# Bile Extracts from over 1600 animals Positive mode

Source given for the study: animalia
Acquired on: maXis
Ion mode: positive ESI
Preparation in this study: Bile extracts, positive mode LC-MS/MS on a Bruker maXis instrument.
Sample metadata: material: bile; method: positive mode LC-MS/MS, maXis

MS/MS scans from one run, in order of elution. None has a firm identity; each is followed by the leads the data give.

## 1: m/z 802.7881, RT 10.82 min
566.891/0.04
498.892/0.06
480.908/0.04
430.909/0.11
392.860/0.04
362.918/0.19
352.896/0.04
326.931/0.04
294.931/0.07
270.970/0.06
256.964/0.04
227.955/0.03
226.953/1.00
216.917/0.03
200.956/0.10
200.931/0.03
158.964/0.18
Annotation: Reads as salt cluster ion (C9H13O20Cl2Na11K+).

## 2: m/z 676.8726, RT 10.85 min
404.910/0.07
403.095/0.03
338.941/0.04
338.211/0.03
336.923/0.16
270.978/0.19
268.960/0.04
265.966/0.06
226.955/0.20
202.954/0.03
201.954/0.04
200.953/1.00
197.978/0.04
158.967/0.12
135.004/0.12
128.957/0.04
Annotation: Reads as inorganic or metal-containing ion.

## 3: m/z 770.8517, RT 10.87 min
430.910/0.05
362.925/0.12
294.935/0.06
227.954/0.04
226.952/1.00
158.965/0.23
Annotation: Reads as salt cluster ion (C11H7O18F6Na10+).

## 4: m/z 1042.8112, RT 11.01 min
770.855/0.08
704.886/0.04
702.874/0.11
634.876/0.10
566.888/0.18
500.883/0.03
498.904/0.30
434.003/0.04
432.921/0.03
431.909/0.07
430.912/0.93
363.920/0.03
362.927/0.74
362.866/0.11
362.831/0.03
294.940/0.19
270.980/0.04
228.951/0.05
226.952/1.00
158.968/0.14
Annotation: Reads as salt cluster ion (C15H13O28F3Na15+).

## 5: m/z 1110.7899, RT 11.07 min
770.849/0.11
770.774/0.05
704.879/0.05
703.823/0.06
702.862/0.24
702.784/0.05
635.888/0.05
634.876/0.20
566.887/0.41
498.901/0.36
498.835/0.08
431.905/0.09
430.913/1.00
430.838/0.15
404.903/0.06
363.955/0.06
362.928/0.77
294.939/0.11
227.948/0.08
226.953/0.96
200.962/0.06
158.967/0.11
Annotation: Reads as salt cluster ion (C16H12O28F6Na15+).

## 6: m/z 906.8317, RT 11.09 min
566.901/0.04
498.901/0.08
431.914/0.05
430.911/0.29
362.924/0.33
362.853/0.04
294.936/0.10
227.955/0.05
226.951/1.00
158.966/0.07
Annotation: Reads as salt cluster ion (C13H13O26Na14+). This scan alone may not settle the call.

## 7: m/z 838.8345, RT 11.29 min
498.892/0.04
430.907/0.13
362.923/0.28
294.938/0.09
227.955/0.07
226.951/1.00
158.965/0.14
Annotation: Reads as salt cluster ion (C12H8O20F6Na11+).

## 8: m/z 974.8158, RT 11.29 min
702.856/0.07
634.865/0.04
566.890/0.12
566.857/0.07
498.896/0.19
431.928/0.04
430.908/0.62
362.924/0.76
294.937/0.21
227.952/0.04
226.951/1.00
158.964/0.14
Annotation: Best ion formula, uncertain: C63H108NO6+. This scan alone may not settle the call. Some main peaks are unassigned, so the spectrum may be mixed.

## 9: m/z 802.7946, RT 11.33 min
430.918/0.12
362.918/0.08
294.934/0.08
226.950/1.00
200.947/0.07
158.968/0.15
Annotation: Reads as salt cluster ion (C9H13O20Cl2Na11K+).

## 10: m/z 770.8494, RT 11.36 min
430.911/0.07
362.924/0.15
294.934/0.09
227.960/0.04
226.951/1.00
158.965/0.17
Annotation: Reads as salt cluster ion (C11H7O18F6Na10+).

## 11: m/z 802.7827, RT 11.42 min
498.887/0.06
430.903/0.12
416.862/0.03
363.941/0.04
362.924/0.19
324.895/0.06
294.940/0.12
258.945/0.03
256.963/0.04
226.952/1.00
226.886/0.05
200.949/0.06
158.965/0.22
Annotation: Reads as salt cluster ion (C9H13O20Cl2Na11K+).

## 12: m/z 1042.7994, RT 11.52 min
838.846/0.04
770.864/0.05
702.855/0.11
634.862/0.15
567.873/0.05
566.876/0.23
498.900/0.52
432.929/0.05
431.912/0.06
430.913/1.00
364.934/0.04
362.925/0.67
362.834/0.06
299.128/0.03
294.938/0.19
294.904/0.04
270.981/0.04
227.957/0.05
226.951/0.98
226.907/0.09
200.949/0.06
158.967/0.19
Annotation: Reads as salt cluster ion (C15H13O28F3Na15+).

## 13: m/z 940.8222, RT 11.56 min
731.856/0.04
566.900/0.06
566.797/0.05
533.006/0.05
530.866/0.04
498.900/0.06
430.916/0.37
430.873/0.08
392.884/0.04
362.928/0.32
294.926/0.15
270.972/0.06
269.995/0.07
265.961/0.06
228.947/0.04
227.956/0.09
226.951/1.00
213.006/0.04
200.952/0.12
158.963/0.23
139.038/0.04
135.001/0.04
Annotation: Best ion formula, uncertain: C60H110NO6+. This scan alone may not settle the call. Some main peaks are unassigned, so the spectrum may be mixed.

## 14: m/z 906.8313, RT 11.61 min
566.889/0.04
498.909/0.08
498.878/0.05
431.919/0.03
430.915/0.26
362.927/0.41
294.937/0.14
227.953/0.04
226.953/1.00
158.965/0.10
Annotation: Reads as salt cluster ion (C13H13O26Na14+). This scan alone may not settle the call.

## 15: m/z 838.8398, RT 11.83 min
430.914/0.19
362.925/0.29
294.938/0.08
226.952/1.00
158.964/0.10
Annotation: Reads as salt cluster ion (C12H8O20F6Na11+).

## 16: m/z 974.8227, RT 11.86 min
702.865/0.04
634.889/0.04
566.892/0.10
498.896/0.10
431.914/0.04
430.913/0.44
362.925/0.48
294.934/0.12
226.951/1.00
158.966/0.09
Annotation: Reads as salt cluster ion (C14H14O28Na15+).

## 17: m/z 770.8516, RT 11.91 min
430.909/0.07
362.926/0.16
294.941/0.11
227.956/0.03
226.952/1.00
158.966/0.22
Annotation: Reads as salt cluster ion (C11H7O18F6Na10+). This scan alone may not settle the call.

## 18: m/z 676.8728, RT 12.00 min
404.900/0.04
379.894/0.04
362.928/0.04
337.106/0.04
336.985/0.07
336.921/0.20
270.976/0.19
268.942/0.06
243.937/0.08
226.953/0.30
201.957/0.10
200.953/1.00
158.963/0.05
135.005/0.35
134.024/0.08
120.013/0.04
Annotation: Reads as inorganic or metal-containing ion.

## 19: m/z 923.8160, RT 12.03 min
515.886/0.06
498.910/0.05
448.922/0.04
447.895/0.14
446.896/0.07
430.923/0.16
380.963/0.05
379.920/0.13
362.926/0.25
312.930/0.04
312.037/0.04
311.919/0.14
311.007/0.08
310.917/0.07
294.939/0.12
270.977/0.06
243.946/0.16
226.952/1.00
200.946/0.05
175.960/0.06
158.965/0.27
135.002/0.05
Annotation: Reads as salt cluster ion (C13H16NO24Na12K2+). This scan alone may not settle the call.

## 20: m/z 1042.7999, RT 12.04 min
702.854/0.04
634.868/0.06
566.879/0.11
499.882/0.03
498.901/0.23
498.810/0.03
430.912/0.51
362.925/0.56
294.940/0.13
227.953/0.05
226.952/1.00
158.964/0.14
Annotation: Reads as salt cluster ion (C15H13O28F3Na15+).

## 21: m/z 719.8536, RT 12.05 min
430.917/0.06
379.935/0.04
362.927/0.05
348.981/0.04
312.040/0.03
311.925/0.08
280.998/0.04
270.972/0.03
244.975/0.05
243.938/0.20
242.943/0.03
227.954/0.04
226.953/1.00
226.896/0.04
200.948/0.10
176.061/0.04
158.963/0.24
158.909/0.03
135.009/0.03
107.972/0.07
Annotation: Reads as salt cluster ion (C9H9NO21Na11+).

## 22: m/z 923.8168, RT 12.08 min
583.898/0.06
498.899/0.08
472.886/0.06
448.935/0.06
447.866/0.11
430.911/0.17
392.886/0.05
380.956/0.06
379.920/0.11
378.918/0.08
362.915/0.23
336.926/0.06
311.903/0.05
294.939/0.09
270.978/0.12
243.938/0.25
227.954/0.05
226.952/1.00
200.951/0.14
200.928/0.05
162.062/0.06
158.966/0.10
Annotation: Reads as salt cluster ion (C13H16NO24Na12K2+). This scan alone may not settle the call.

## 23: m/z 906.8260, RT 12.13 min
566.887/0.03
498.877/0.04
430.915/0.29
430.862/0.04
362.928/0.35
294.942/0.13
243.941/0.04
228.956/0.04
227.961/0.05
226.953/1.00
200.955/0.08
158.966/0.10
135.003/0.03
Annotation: Reads as salt cluster ion (C13H13O26Na14+). This scan alone may not settle the call.
